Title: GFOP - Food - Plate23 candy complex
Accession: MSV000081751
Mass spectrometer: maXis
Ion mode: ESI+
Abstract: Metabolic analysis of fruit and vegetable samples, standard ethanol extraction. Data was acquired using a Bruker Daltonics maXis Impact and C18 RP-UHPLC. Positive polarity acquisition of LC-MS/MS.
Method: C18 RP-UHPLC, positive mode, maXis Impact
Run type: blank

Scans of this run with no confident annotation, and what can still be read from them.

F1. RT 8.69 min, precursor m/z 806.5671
806.565, 100 <C44H82NNaO8P+ precursor> / 146.980, 99 <C2H5NaO4P+> / 623.503, 65 / 747.496, 60 <C41H73NaO8P+ (loss of C3H9N)> / 748.495, 30
601.517, 28 / 624.503, 26 / 602.523, 16 / 749.498, 12 / 625.508, 9
86.096, 8 <C5H12N+> / 147.985, 6 / 603.525, 5 / 263.236, 4 <C18H31O+> / 164.989, 4
502.328, 4 / 109.101, 4 / 747.351, 3 / 184.074, 3
Annotation: Ion formula probably C44H82NNaO8P+.

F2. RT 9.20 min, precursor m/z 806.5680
146.981, 100 <C2H5NaO4P+> / 806.568, 89 <C44H82NNaO8P+ precursor> / 623.503, 61 / 747.492, 60 <C41H73NaO8P+ (loss of C3H9N)> / 624.505, 28
601.518, 27 / 748.498, 26 / 602.524, 13 / 749.509, 8 <C41H75NaO8P+ (loss of C3H7N)> / 625.507, 7
86.095, 5 <C5H12N+> / 164.992, 5 <C2H7NaO5P+> / 184.073, 4 / 465.238, 4 / 603.532, 4
Annotation: Ion formula probably C44H82NNaO8P+.

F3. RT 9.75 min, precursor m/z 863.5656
603.536, 100 <C39H71O4+> / 604.538, 44 / 283.018, 32 <C8H12O9P+> / 605.546, 14 <C39H73O4+> / 265.252, 9 <C18H33O+>
860.535, 7 / 284.024, 5 / 578.523, 5 / 339.289, 5 <C21H39O3+> / 577.521, 4
606.551, 4 / 247.244, 3
Annotation: Ion C45H84O13P+, likely [M+H]+ of C45H83O13P; structure open. Class: Glycerophospholipids.

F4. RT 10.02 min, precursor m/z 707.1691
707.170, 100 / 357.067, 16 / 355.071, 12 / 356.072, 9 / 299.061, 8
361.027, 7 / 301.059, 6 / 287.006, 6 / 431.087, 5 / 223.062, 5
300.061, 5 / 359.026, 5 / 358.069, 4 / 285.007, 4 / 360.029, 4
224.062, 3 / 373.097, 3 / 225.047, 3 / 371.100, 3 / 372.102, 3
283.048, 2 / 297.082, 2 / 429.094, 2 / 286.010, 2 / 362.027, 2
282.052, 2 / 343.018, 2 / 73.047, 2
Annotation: Reads as siloxane background ion. This scan alone may not settle the call.

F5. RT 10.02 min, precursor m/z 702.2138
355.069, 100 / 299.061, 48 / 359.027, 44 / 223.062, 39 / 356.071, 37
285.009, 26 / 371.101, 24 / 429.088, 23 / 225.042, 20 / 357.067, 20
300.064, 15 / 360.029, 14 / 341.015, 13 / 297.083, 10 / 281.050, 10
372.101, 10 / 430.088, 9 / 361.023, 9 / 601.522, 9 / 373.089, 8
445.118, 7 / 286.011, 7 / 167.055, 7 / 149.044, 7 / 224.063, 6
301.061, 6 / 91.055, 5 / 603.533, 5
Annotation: Reads as siloxane background ion.

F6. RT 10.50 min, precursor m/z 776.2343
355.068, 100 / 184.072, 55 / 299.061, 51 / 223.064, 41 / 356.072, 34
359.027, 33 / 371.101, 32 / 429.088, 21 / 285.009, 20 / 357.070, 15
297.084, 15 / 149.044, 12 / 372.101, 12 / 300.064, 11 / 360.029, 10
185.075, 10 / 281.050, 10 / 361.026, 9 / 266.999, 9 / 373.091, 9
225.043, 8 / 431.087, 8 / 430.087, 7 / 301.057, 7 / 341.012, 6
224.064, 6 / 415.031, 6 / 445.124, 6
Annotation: Reads as siloxane background ion.

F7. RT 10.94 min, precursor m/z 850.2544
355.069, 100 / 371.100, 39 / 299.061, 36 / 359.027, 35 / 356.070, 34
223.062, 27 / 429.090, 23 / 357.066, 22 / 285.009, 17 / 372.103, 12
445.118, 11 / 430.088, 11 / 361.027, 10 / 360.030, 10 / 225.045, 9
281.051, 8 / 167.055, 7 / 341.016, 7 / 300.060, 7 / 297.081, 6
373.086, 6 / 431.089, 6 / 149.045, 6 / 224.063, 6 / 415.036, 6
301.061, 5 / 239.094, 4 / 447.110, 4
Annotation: Reads as siloxane background ion.

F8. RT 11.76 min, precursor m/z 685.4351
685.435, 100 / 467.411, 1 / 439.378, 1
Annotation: Ion formula probably C42H63NaO4P+. This ion alone may not settle the call.
